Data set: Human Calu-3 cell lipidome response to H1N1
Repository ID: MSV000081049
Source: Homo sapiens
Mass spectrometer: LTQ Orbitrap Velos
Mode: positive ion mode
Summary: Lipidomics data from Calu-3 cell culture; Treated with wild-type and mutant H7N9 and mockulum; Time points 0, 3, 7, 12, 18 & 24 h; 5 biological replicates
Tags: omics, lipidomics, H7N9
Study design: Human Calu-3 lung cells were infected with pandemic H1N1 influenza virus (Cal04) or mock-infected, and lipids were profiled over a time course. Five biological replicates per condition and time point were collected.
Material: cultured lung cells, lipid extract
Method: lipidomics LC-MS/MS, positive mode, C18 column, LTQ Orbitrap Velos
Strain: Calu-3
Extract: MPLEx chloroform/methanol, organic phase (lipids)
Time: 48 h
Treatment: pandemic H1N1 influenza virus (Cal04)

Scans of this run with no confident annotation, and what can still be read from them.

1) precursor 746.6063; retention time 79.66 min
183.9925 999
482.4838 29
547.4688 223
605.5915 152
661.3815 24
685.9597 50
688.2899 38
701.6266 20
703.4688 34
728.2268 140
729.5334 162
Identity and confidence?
Tentative composition C42H85NO7P+.
Peaks:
183.9925 C7H5O4P+•

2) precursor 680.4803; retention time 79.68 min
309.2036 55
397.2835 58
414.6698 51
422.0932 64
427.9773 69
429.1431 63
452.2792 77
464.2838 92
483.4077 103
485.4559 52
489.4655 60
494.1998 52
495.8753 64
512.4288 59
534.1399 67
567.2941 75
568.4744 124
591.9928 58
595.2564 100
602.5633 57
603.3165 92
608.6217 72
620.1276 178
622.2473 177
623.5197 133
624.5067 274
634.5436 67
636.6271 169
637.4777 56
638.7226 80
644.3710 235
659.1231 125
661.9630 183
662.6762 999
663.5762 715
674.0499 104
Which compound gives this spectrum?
Tentative composition C42H67NO4P+. This ion alone may not settle the call.

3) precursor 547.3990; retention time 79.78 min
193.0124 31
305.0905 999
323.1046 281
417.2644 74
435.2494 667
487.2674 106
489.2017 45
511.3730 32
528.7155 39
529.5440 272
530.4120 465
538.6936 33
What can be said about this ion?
Ion formula C33H55O6+; adduct and structure open. This scan alone may not settle the call. Some main peaks are unassigned, so the spectrum may be mixed.

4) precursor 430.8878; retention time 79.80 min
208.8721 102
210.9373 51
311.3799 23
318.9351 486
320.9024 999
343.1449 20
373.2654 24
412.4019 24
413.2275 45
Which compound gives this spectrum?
Likely inorganic or metal-containing ion. This scan alone may not settle the call.

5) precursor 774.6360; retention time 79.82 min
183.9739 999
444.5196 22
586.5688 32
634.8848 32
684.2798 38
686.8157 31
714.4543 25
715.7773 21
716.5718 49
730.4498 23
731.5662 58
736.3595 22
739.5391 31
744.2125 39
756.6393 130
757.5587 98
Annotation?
Tentative composition C44H89NO7P+. This scan alone may not settle the call. Some main peaks are unassigned, so the spectrum may be mixed.

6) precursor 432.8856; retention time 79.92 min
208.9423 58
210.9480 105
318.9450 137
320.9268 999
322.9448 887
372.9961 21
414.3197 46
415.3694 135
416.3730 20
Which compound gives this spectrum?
Likely inorganic or metal-containing ion.

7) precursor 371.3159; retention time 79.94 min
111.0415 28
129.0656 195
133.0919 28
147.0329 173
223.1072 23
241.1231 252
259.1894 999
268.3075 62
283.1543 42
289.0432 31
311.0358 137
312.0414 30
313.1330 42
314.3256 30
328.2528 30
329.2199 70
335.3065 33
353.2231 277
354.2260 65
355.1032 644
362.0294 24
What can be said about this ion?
Tentative composition C22H43O4+. Some main peaks are unassigned, so the spectrum may be mixed.

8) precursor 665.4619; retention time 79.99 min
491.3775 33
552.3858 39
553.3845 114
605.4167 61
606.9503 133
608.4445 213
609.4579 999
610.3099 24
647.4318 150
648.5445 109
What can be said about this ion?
Tentative composition C42H64O4P+. What was isolated is the M+2 isotope of that ion.
